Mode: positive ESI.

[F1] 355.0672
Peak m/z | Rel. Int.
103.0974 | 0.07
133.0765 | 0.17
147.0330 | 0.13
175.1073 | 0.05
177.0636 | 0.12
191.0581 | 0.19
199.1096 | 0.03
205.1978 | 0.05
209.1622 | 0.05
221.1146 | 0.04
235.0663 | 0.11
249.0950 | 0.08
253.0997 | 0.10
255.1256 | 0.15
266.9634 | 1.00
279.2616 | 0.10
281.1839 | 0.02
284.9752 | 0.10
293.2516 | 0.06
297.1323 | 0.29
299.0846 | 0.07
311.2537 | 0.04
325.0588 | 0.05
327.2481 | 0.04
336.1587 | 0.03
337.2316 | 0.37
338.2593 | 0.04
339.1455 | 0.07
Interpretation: Reads as siloxane background ion. A better scan would help confirm this. Confidence 0.93. RT 257 s.

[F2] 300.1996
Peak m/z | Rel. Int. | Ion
96.9665 | 0.06 | 
132.0381 | 0.05 | 
133.0848 | 1.00 | C6H13O3+ (piece *CCOCCOCCO)
147.9891 | 0.05 | 
156.9468 | 0.07 | 
177.1111 | 0.26 | 
195.1215 | 0.08 | C8H19O5+ (piece *OCCOCCOCCOCCO)
227.9004 | 0.05 | 
231.9803 | 0.06 | 
248.0522 | 0.05 | 
277.1115 | 0.05 | 
283.0694 | 0.07 | 
283.1731 | 0.52 | C12H27O7+
Interpretation: Likely Hexaethylene glycol, OCCOCCOCCOCCOCCOCCO (C12H26O7, [M+NH4]+). A better scan would help confirm this. Confidence 0.89. RT 236 s.
Chance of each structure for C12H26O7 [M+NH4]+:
- Hexaethylene glycol, OCCOCCOCCOCCOCCOCCO (0.89)
- something else (0.11)

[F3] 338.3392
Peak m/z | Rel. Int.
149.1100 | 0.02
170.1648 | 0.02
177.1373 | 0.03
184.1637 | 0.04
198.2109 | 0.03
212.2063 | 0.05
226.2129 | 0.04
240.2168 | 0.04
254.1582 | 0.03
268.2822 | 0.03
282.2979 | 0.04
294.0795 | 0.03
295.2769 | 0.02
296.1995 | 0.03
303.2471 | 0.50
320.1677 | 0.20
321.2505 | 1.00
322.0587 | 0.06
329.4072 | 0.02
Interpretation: Composition C22H44NO+; not identified further. A better scan would help confirm this. Much of the strong signal is not assigned to this ion. RT 181 s.

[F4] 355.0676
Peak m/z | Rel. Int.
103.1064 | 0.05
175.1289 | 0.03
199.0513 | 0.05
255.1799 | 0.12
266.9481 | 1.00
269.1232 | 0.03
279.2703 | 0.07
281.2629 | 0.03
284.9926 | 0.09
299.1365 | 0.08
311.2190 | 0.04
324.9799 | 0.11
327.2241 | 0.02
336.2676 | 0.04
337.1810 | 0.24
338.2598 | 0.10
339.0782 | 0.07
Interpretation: Reads as siloxane background ion. A better scan would help confirm this. Confidence 0.93. RT 197 s.

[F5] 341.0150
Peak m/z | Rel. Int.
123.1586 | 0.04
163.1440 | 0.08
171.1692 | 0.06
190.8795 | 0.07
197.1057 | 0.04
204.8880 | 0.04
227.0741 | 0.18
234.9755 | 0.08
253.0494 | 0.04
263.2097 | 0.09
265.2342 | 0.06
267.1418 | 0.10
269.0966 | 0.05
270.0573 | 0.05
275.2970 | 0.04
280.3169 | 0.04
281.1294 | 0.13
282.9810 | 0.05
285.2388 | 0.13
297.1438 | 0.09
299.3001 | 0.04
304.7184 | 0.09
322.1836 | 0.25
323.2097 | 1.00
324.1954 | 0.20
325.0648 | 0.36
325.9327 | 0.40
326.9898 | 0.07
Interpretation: Reads as inorganic or metal-containing ion. A better scan would help confirm this. Confidence 0.78. RT 224 s.

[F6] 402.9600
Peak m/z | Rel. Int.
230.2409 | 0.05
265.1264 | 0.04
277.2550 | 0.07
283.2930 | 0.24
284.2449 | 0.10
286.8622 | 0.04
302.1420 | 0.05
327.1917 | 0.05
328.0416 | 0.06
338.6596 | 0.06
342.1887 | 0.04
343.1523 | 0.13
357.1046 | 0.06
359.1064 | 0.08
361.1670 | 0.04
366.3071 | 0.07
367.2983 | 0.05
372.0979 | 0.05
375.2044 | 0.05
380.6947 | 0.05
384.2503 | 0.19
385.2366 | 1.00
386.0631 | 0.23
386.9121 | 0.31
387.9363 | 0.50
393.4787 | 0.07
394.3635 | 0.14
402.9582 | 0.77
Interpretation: Reads as inorganic or metal-containing ion. A better scan would help confirm this. Confidence 0.78. RT 185 s.

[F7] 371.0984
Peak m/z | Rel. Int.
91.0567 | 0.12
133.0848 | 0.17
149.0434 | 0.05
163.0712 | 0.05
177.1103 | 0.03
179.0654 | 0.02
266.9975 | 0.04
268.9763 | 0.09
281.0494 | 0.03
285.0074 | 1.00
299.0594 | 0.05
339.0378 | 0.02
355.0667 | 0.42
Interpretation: Reads as siloxane background ion. A better scan would help confirm this. Confidence 0.93. RT 258 s.

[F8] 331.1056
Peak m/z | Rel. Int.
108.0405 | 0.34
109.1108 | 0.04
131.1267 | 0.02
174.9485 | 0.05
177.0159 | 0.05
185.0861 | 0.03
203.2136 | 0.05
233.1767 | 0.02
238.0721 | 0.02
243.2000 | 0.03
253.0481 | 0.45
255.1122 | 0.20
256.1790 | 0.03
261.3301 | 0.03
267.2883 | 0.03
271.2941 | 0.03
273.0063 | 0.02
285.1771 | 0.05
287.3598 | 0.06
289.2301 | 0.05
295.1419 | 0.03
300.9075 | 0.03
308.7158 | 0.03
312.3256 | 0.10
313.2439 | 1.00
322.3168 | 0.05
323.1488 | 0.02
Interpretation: Tentative composition C20H15N2O3+. A better scan would help confirm this. Much of the strong signal is not assigned to this ion. RT 191 s.

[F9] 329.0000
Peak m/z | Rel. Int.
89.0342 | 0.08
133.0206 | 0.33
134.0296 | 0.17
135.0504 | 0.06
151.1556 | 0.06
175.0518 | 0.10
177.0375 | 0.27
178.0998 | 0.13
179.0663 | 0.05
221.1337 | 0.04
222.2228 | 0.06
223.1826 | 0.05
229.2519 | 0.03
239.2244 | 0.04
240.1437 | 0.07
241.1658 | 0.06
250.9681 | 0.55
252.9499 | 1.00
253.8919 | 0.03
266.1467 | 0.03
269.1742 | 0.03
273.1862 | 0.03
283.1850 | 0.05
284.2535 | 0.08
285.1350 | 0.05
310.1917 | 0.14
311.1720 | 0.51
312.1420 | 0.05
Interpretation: Composition C10H14KN2O4S2+; not identified further. A better scan would help confirm this. RT 233 s.

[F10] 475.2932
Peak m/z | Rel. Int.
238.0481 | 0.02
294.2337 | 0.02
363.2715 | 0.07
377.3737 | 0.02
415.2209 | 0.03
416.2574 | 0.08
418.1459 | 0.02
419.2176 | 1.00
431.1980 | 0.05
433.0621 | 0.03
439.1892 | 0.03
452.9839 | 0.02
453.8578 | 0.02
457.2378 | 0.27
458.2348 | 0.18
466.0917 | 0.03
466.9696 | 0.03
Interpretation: Tentative composition C28H44O4P+. A better scan would help confirm this. Much of the strong signal is not assigned to this ion. RT 179 s.

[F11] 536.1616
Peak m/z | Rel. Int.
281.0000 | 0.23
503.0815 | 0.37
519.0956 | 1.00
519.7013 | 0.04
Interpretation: Reads as siloxane background ion. A better scan would help confirm this. Confidence 0.93. RT 208 s.

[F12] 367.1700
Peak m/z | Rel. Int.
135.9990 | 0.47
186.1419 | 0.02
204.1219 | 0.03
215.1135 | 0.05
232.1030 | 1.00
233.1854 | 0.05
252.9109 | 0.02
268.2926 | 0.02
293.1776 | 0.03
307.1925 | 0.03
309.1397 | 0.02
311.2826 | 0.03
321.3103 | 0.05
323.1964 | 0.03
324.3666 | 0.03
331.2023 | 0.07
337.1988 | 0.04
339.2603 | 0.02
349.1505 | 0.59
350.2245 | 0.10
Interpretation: Composition C15H23N6O5+; not identified further. A better scan would help confirm this. RT 248 s.

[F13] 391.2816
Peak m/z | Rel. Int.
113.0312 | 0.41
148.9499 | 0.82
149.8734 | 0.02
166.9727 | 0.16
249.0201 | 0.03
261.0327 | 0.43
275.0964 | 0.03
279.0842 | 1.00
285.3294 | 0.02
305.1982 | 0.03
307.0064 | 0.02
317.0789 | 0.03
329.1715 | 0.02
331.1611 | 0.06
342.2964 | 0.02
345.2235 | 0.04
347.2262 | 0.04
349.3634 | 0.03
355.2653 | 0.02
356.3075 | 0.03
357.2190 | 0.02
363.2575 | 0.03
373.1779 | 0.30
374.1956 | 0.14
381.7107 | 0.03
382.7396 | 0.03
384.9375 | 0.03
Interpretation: Tentative composition C24H39O4+. A better scan would help confirm this. Much of the strong signal is not assigned to this ion. RT 200 s.

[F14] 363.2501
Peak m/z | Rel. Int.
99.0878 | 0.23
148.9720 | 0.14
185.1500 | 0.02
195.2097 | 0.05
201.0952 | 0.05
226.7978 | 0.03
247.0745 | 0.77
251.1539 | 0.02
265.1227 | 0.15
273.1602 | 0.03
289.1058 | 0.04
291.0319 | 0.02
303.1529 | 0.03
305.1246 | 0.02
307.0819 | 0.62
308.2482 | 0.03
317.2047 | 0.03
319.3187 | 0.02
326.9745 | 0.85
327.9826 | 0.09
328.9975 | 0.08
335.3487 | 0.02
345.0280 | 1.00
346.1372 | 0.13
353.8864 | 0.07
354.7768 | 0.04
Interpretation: Tentative composition C22H35O4+. A better scan would help confirm this. Much of the strong signal is not assigned to this ion. RT 221 s.

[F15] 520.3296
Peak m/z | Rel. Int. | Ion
133.0849 | 1.00 | C6H13O3+ (piece *CCOCCOCCO)
177.1110 | 0.24 | C8H17O4+ (piece *CCOCCOCCOCCO)
184.0717 | 0.11 | C9H12O4+•
298.8776 | 0.05 | 
317.9679 | 0.03 | 
402.7156 | 0.04 | 
440.0297 | 0.04 | 
450.3436 | 0.04 | 
460.9470 | 0.08 | 
461.9482 | 0.06 | 
473.7561 | 0.04 | 
Interpretation: Likely undecaethylene glycol, OCCOCCOCCOCCOCCOCCOCCOCCOCCOCCOCCO (C22H46O12, [M+NH4]+). Confidence 0.85. RT 243 s.
Chance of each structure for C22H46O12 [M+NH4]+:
- undecaethylene glycol, OCCOCCOCCOCCOCCOCCOCCOCCOCCOCCOCCO (0.85)
- something else (0.15)

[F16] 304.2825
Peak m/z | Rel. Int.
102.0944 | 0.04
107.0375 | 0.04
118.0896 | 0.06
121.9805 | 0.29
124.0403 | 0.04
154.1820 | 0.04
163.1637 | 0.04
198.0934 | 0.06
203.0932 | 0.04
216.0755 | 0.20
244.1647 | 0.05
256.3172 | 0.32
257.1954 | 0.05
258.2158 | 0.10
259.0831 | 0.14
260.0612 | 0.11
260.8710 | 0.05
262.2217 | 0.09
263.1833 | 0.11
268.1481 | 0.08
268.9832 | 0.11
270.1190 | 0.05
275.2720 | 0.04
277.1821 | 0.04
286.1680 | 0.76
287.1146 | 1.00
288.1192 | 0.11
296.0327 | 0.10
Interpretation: Composition C17H38NO3+; not identified further. A better scan would help confirm this. Much of the strong signal is not assigned to this ion. RT 251 s.

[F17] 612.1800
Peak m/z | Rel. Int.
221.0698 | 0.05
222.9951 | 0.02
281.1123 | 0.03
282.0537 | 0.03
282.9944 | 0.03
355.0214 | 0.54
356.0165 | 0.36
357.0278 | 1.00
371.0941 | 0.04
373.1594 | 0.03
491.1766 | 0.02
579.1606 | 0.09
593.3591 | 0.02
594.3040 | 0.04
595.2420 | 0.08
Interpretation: Reads as siloxane background ion. A better scan would help confirm this. Confidence 0.93. RT 229 s.

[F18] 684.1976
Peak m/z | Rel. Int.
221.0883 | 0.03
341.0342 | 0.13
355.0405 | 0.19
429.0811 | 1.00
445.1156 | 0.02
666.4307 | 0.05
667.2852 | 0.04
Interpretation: Reads as siloxane background ion. A better scan would help confirm this. Confidence 0.93. RT 220 s.

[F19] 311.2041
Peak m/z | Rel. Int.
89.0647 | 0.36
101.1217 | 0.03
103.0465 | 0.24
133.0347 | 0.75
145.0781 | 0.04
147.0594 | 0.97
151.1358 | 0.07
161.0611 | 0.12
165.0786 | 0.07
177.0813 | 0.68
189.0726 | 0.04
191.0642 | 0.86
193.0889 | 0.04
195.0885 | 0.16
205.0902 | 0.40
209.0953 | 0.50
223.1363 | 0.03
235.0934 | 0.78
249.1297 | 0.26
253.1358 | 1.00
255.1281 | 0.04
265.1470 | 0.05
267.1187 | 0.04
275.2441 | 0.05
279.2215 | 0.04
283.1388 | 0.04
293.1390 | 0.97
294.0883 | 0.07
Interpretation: Tentative composition C14H31O7+. A better scan would help confirm this. Much of the strong signal is not assigned to this ion. RT 260 s.

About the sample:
Sample origin: Homo sapiens
Mass spectrometer: LTQ Orbitrap Velos
Preparation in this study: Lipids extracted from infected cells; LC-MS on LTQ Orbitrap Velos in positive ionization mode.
Sample: strain: 2B4; method: lipidomics, positive ionization, LTQ Orbitrap Velos; material: cells; treatment: icSARS-CoV delta ORF6 mutant infection; dose: MOI 5; time: 24 h post-infection
Data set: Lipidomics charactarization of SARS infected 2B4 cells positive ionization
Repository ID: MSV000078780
